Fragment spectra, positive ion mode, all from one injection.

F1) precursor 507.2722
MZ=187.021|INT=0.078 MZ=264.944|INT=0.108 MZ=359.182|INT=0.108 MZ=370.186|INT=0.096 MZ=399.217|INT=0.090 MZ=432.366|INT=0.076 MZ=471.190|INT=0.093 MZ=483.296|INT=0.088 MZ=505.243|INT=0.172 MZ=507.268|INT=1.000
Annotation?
Best ion formula, uncertain: C29H40NaO6+. This ion alone may not settle the call. RT = 411 s

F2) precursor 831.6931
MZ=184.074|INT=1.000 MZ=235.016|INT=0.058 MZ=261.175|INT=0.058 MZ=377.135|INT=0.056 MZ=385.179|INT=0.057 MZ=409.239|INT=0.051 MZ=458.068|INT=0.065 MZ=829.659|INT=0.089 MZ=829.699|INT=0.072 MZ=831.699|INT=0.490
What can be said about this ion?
A weak lead: SM 42:1;O3, C47H95N2O7P, [M+H]+. RT = 413 s

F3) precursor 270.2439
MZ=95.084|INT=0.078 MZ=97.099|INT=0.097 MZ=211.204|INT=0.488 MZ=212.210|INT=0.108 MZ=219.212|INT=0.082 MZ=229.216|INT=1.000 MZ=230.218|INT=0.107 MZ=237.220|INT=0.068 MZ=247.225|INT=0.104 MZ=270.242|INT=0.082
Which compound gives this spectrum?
Best ion formula, uncertain: C16H32NO2+. RT = 415 s

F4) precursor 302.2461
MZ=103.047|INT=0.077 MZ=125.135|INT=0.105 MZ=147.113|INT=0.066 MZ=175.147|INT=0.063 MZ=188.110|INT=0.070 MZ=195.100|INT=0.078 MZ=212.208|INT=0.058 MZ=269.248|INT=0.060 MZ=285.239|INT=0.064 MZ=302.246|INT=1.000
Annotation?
Best ion formula, uncertain: C20H32NO+. This scan alone may not settle the call. RT = 415 s

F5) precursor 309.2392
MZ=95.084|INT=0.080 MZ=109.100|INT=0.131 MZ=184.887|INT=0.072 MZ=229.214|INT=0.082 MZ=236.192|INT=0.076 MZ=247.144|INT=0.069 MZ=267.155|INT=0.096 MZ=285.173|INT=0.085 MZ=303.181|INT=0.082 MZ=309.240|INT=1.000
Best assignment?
Best ion formula, uncertain: C17H34NaO3+. This ion alone may not settle the call. RT = 415 s

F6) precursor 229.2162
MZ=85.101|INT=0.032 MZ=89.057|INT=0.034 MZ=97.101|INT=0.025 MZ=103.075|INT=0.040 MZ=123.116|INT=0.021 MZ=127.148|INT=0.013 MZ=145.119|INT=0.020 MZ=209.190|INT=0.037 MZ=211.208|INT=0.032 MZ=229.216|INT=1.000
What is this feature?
Assigned ions: 127.148 C9H19+, 123.116 C9H15+, 103.075 C5H11O2+, 97.101 C7H13+, 85.101 C6H13+. Composition C14H29O2+; not identified further. RT = 416 s

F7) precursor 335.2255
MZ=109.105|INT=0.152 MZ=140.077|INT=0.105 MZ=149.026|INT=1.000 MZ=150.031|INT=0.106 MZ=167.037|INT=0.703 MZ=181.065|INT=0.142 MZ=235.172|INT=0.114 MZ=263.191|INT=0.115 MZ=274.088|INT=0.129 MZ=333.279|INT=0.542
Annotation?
Best ion formula, uncertain: C17H35O4S+. RT = 416 s.
Ranked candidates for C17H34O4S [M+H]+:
  CCCCCCCCCCCCOC1CCC(OS(=O)O)C1: 0.11
  CCCCCCCCCCCCOC1CCC(O[SH](=O)=O)C1: 0.03
  something else: 0.86

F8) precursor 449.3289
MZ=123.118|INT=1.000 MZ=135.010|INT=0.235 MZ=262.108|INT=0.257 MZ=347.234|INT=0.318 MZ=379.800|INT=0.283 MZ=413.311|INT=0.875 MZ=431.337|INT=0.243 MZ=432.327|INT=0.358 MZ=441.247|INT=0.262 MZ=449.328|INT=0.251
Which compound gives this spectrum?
Best ion formula, uncertain: C27H45O5+. This scan alone may not settle the call. Much of the strong signal is not assigned to this ion. RT = 418 s

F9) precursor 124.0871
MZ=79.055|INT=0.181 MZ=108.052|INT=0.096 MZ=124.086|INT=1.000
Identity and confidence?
Best ion formula, uncertain: C6H10N3+. This scan alone may not settle the call. RT = 419 s

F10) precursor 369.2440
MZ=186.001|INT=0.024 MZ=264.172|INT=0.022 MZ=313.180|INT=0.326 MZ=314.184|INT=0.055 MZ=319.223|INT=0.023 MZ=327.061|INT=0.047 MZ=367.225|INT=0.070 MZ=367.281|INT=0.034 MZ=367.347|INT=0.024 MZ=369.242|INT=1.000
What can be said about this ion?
Precursor loses C4H8 to 313.180. Likely formula C19H38O3S ([M+Na]+, ion C19H38NaO3S+). This ion alone may not settle the call. RT = 422 s

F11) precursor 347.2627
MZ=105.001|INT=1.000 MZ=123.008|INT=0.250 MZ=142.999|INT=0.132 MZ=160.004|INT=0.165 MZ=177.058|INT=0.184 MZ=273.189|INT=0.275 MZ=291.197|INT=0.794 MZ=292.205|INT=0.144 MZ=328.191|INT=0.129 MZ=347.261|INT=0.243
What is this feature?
Best ion formula, uncertain: C19H39O3S+. RT = 424 s

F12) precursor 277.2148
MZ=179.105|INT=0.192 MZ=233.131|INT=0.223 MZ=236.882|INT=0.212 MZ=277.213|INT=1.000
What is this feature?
Composition C16H30NaO2+; not identified further. This ion alone may not settle the call. RT = 424 s

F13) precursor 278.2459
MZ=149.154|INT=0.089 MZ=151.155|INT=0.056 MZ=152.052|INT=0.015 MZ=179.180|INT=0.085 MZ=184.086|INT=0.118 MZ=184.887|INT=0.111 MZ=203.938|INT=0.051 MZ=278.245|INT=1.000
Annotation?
Best ion formula, uncertain: C16H33NNaO+. This ion alone may not settle the call. RT = 425 s

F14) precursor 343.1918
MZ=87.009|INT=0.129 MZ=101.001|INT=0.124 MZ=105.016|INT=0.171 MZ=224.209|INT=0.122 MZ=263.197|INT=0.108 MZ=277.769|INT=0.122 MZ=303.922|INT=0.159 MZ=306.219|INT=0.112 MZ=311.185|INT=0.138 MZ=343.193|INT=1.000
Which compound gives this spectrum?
Composition C16H32NaO4S+; not identified further. This ion alone may not settle the call. RT = 426 s

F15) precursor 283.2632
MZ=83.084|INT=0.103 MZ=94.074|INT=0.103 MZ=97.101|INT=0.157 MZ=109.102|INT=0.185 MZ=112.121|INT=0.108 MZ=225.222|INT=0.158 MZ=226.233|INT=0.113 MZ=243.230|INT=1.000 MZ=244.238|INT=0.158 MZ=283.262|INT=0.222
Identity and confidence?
Fragment formulas: 243.230 C15H31O2+, 225.222 C15H29O+, 109.102 C8H13+, 97.101 C7H13+. Likely formula C18H34O2 ([M+H]+, ion C18H35O2+). RT = 428 s.
Ranked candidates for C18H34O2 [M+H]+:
  11E-Hexadecenyl acetate, CCCCC=CCCCCCCCCCCOC(C)=O: 0.06
  12Z-Hexadecenyl acetate, CCCC=CCCCCCCCCCCCOC(C)=O: 0.03
  6E-Hexadecenyl acetate, CCCCCCCCCC=CCCCCCOC(C)=O: 0.03
  something else: 0.88

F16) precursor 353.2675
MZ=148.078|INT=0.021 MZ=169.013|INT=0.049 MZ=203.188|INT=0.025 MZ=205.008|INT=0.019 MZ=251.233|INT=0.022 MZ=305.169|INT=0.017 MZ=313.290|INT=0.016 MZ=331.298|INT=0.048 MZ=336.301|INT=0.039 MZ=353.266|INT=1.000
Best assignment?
Composition C19H38NaO4+; not identified further. This ion alone may not settle the call. RT = 429 s

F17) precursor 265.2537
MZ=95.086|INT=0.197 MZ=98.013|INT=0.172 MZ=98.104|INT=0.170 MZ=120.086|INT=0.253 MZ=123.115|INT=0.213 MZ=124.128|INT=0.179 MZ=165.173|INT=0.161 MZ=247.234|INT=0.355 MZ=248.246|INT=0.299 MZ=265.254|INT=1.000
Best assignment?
Best ion formula, uncertain: C18H33O+. This scan alone may not settle the call. Much of the strong signal is not assigned to this ion. RT = 432 s

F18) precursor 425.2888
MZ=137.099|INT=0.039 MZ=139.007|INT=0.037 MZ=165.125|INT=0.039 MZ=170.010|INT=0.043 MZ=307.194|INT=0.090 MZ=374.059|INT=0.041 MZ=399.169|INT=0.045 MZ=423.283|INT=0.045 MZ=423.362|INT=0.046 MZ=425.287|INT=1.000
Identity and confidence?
Best ion formula, uncertain: C22H42NaO6+. This ion alone may not settle the call. RT = 434 s

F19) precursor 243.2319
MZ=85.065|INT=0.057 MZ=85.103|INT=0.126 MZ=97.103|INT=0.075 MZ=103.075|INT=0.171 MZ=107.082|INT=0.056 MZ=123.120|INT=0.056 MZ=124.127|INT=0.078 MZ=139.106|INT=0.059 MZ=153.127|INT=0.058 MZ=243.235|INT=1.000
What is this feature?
By mass alone: 85.065 C5H9O+. No confident formula. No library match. RT = 434 s

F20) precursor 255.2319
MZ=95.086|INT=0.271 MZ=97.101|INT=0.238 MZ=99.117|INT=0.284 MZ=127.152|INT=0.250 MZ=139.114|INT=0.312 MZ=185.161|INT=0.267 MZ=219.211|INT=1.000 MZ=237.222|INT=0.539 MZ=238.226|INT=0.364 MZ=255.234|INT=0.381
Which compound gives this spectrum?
Precursor loses 2 H2O to 219.211. Main product ions: 237.222 C16H29O+, 219.211 C16H27+. Composition C16H31O2+; not identified further. Much of the strong signal is not assigned to this ion. RT = 436 s

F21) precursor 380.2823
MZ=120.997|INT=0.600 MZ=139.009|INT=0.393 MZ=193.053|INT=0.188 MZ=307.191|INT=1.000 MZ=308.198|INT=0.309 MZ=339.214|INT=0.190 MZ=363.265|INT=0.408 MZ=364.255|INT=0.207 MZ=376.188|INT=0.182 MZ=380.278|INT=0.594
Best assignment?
No confident formula. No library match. RT = 437 s

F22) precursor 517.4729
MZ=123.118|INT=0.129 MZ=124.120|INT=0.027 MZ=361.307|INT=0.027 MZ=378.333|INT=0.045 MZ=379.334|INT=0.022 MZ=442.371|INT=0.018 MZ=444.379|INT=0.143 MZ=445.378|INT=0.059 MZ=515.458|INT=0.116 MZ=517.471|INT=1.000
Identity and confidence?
By mass alone: 123.118 C9H15+. No confident formula. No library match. RT = 438 s

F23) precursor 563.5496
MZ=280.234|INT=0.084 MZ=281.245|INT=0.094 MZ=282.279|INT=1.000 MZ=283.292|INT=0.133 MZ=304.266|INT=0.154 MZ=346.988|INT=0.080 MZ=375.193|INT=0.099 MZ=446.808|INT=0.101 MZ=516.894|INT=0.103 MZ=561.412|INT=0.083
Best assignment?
Composition C36H71N2O2+; not identified further. This scan alone may not settle the call. RT = 439 s

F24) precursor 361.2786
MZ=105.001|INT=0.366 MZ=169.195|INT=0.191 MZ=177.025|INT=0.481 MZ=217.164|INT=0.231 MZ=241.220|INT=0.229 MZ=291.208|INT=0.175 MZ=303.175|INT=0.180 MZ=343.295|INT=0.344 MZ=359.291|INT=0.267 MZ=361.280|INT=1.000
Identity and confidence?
By mass alone: 169.195 C12H25+. No confident formula. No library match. RT = 440 s

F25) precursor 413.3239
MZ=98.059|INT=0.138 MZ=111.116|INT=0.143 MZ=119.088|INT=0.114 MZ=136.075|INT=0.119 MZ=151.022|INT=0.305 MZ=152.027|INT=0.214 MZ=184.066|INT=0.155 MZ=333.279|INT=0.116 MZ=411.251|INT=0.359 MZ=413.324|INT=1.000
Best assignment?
By mass alone: 111.116 C8H15+. No confident formula. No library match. RT = 441 s

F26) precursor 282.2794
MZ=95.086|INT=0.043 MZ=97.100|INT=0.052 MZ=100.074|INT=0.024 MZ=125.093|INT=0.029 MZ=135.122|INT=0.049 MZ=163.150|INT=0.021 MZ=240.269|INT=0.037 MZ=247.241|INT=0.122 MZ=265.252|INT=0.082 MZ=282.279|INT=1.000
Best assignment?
Precursor loses NH3 to 265.252, H2O + NH3 to 247.241, C2H2O to 240.269. Composition C18H36NO+; not identified further. RT = 442 s

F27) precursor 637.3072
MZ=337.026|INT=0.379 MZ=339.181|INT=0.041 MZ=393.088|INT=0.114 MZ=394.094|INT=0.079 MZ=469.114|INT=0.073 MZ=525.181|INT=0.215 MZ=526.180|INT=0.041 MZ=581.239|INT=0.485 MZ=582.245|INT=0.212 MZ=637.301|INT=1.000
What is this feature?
Peaks explained: 581.239 C29H43O8P2+, 525.181 C25H35O8P2+, 393.088 C15H23O8P2+. Best ion formula, uncertain: C33H51O8P2+. RT = 442 s.
Ranked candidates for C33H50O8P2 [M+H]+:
  CC(C)(C)c1ccc(OP2(=O)OCC3(CO2)COP(=O)(Oc2ccc(C(C)(C)C)cc2C(C)(C)C)OC3)c(C(C)(C)C)c1: 0.47
  something else: 0.53

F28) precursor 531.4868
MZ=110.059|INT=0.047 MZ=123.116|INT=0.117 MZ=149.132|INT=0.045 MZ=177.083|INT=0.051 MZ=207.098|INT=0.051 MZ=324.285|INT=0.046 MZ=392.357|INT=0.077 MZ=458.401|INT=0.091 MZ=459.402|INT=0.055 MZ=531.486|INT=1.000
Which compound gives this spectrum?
By mass alone: 149.132 C11H17+, 123.116 C9H15+. No confident formula. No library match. RT = 443 s

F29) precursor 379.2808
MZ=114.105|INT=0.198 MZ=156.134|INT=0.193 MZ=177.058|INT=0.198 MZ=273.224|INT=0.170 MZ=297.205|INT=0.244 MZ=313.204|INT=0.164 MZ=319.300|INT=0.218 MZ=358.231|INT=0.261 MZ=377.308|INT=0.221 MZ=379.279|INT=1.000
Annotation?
Best ion formula, uncertain: C21H40NaO4+. This ion alone may not settle the call. RT = 443 s

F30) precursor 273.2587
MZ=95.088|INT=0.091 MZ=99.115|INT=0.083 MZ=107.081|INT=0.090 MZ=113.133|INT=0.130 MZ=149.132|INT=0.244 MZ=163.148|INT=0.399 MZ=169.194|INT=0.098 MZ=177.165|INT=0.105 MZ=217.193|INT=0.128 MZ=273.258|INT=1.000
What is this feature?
Assigned ions: 177.165 C13H21+, 169.194 C12H25+, 163.148 C12H19+, 149.132 C11H17+, 113.133 C8H17+. Composition C20H33+; not identified further. RT = 444 s

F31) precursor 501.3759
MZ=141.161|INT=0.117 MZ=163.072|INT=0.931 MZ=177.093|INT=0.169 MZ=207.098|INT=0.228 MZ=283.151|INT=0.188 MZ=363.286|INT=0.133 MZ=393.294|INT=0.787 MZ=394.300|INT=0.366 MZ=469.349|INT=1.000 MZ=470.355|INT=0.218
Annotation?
Precursor loses CH4O to 469.349. Best ion formula, uncertain: C24H49N6O5+. RT = 446 s

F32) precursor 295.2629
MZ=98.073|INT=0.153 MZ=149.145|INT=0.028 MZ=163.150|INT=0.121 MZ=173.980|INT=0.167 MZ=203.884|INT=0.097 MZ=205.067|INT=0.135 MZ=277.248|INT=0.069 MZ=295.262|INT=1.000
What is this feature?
Best ion formula, uncertain: C19H35O2+. This scan alone may not settle the call. RT = 446 s

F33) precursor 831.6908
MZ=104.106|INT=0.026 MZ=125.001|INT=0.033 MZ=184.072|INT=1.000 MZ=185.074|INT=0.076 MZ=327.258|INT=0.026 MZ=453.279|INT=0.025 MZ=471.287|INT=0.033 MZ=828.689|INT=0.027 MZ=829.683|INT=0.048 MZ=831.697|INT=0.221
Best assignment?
Likely formula C47H95N2O7P ([M+H]+, ion C47H96N2O7P+). RT = 447 s

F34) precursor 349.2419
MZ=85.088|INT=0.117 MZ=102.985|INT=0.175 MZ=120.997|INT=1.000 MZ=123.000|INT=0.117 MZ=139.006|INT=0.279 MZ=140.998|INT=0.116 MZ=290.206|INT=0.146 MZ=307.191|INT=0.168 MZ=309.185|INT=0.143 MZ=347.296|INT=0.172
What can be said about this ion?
No confident formula. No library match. RT = 448 s

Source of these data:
Source: Homo sapiens
MS platform: maXis
Preparation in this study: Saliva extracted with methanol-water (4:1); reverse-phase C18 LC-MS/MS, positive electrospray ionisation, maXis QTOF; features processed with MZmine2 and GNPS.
Extract: methanol-water (4:1)
Method: C18 reverse phase, ESI positive, maXis
Material: saliva
Dentition stage: Primary
Clinical group: healthy, caries free
Data set: Children Saliva
